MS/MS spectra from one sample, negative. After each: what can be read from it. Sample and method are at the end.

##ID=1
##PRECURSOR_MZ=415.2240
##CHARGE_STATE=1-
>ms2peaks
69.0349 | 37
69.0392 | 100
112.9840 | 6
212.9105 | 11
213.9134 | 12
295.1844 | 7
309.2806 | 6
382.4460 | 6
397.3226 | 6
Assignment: Tentative composition C23H31N2O5-. Another ion of the same compound would help confirm this. Much of the strong signal is not assigned to this ion. Eluted at 1852 s. Collision energy 21.5.

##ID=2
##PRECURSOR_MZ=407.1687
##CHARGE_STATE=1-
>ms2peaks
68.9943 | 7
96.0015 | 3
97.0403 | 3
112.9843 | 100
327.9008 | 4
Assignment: The ion is C19H26F3O6-. Another ion of the same compound would help confirm this. Eluted at 1853 s. Collision energy 21.5.

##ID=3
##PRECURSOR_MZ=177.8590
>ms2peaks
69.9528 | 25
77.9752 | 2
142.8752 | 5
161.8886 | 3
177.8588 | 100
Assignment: Likely inorganic or metal-containing ion. Confidence 0.65. Eluted at 1852 s. Collision energy 21.5.

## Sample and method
Source: Solanum lycopersicum
MS platform: Thermo Q Exactive Plus Orbitrap
Sample: method: C30 reversed phase, negative mode; material: roots; strain: Moneymaker; treatment: hypoxia (48 h waterlogging); extract: isopropanol/chloroform/methanol lipid extraction
Title: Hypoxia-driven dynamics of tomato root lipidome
